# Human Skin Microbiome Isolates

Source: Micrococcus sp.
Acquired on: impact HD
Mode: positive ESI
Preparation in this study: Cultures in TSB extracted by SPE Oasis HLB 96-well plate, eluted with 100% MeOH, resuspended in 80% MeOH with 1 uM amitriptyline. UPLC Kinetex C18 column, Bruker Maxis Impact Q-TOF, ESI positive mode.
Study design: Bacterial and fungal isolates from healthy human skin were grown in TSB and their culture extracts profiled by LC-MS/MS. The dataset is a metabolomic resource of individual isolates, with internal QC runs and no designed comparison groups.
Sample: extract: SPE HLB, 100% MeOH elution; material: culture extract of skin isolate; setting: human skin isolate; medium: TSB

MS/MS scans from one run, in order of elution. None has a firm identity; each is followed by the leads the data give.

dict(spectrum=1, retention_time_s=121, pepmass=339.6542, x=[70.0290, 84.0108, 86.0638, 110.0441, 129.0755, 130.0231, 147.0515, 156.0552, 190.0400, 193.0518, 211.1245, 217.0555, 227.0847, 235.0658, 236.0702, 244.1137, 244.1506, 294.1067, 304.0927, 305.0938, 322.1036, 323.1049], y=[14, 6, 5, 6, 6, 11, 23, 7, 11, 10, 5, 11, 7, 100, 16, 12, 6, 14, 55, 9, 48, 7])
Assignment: By mass alone: 70.0290 C3H4NO+.

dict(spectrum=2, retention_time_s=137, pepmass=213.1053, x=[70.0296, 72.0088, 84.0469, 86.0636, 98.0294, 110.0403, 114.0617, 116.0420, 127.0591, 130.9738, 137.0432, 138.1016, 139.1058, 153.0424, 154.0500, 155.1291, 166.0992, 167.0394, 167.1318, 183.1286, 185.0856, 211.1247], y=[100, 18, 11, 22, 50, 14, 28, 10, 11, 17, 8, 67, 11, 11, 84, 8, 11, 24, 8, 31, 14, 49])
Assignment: No confident match or formula.

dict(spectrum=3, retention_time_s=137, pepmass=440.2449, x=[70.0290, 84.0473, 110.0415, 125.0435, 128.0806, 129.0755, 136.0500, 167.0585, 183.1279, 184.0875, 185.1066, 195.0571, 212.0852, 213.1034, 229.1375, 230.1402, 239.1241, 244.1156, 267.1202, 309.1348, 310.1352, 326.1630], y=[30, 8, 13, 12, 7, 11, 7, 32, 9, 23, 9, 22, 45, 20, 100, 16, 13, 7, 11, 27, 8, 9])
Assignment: By mass alone: 136.0500 C6H6N3O+, 70.0290 C3H4NO+.

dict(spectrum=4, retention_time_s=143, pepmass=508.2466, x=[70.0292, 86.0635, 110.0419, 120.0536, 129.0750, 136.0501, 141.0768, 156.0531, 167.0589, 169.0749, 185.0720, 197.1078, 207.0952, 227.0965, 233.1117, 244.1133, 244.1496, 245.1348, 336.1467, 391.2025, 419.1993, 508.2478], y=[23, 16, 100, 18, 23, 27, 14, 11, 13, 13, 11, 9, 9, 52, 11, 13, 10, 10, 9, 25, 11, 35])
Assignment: By mass alone: 141.0768 C5H9N4O+, 136.0501 C6H6N3O+, 70.0292 C3H4NO+.

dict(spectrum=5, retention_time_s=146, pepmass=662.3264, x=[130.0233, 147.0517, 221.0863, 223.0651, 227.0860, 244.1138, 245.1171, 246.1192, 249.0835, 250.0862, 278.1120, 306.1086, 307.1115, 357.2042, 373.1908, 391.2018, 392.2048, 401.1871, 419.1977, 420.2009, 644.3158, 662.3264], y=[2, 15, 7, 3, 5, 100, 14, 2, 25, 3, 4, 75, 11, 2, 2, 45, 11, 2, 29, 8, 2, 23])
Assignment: No confident match or formula.

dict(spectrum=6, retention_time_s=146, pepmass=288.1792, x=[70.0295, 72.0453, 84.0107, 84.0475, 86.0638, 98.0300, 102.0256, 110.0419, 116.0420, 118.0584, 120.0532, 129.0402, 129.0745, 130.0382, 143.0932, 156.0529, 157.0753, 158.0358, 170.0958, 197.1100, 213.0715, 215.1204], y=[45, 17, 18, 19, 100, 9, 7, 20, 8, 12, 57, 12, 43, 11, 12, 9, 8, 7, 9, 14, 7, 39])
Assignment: Likely magnesium adduct ion: MgC11H26N3O4+.

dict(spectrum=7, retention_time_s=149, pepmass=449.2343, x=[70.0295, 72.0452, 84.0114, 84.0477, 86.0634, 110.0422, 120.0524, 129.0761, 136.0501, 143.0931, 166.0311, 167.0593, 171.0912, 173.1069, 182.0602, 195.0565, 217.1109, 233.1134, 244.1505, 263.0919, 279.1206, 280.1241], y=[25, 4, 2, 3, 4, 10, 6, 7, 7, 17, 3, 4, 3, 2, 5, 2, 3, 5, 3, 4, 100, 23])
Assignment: By mass alone: 143.0931 C5H11N4O+, 136.0501 C6H6N3O+.

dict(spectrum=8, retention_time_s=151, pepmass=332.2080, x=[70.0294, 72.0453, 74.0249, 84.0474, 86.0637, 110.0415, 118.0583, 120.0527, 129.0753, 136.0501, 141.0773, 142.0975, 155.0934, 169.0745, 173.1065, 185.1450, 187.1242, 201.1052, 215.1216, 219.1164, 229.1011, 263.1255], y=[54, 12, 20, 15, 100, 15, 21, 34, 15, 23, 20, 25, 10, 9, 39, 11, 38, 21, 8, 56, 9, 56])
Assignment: By mass alone: 142.0975 C6H12N3O+, 141.0773 C5H9N4O+, 136.0501 C6H6N3O+.

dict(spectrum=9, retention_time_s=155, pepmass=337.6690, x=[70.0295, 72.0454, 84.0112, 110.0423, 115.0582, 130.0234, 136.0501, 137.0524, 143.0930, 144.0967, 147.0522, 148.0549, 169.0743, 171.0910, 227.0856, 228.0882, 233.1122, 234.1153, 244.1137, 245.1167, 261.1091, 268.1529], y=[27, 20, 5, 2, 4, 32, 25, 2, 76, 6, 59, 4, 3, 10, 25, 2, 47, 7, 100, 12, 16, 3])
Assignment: By mass alone: 136.0501 C6H6N3O+.

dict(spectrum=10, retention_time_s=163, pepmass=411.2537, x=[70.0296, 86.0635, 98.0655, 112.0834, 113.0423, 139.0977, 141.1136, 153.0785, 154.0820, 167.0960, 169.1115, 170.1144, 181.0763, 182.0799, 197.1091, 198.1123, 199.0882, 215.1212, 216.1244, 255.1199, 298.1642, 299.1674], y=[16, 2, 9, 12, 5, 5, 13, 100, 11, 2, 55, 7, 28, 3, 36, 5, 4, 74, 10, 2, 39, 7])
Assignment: By mass alone: 141.1136 C6H13N4+, 139.0977 C6H11N4+.

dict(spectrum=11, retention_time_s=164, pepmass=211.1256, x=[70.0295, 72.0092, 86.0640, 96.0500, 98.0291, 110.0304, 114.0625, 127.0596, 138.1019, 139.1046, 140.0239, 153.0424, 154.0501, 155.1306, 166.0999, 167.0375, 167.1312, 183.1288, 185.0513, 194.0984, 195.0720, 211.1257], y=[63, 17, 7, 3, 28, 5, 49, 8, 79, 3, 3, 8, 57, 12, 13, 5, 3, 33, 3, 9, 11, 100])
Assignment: Neutral losses: NH3 to 194.0984.

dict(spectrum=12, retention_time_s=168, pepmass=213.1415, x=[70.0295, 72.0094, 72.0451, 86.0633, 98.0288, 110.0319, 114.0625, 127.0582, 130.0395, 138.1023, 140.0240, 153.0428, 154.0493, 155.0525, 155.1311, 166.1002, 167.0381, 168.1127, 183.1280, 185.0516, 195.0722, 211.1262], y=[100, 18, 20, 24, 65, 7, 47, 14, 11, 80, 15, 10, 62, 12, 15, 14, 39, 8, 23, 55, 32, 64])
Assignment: Unknown.

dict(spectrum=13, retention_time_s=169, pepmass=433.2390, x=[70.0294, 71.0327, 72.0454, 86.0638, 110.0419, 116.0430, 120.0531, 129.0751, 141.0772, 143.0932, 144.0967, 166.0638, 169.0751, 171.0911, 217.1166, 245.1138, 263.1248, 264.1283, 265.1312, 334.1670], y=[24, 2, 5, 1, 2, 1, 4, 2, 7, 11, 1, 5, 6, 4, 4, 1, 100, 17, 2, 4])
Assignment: By mass alone: 143.0932 C5H11N4O+, 141.0772 C5H9N4O+.

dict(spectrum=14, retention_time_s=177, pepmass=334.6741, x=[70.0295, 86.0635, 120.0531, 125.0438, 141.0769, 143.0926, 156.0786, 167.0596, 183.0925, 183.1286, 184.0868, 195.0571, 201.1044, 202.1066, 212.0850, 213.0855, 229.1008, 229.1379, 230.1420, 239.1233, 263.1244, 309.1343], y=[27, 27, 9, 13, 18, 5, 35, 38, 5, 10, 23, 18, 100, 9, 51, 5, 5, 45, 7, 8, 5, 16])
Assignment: Unknown.

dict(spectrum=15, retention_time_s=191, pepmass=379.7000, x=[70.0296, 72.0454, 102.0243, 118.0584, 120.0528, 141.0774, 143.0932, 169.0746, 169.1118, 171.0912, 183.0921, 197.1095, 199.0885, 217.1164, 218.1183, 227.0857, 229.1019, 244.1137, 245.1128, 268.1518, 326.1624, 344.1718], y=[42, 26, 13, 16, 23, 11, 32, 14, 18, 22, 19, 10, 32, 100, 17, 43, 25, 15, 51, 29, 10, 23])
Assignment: By mass alone: 171.0912 C11H11N2+, 143.0932 C5H11N4O+, 141.0774 C5H9N4O+.

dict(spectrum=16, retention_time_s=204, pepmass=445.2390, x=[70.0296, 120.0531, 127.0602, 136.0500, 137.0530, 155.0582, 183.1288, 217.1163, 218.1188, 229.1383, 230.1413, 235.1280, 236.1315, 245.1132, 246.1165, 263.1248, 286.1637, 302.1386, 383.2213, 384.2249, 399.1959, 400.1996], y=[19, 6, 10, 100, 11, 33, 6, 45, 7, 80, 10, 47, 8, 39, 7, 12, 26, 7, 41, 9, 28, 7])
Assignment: Likely magnesium adduct ion: MgC17H38N2O8Na+.

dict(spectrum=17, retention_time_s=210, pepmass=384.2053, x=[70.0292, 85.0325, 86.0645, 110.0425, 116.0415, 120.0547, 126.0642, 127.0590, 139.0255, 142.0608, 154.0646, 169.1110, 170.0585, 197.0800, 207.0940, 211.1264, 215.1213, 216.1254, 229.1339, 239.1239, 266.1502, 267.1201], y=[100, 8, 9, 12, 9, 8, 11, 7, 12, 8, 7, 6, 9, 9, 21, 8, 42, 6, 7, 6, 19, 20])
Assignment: By mass alone: 142.0608 C5H8N3O2+, 70.0292 C3H4NO+.

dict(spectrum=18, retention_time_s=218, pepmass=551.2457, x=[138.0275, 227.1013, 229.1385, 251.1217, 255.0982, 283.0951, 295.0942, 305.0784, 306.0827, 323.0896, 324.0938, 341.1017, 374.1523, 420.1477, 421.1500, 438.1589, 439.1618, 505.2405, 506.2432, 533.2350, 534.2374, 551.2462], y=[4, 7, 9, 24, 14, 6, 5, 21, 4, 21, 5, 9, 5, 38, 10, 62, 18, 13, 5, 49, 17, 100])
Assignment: Neutral losses: H2O to 533.2350, CH2O2 to 505.2405.

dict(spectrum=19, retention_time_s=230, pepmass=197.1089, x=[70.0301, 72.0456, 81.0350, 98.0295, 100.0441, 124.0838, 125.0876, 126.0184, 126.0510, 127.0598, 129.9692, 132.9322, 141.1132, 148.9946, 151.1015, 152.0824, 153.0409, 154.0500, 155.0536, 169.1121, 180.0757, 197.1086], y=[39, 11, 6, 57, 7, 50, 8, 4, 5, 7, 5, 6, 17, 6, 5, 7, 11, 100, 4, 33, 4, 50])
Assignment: Unassigned.

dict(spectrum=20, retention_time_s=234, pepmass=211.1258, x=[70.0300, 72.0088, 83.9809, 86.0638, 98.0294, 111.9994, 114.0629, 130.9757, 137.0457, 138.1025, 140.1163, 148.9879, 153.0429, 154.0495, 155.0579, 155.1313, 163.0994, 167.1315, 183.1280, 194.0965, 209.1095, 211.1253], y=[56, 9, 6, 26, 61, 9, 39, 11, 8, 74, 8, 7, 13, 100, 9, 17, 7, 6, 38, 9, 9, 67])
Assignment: Unknown.

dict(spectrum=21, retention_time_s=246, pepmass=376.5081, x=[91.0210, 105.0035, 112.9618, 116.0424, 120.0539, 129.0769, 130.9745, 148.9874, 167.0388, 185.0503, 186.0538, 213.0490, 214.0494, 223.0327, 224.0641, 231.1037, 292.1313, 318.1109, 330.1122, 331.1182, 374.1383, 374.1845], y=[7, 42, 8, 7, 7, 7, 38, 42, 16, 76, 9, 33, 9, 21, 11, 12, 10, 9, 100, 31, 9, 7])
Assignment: Reads as inorganic or metal-containing ion. This scan alone may not settle the call.

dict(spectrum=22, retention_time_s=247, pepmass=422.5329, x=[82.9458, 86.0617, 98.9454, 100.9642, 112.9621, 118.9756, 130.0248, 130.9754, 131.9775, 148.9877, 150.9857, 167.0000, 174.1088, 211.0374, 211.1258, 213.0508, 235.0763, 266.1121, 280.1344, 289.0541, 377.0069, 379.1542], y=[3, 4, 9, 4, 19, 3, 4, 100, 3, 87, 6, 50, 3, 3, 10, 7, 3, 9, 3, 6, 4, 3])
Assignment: Reads as inorganic or metal-containing ion.
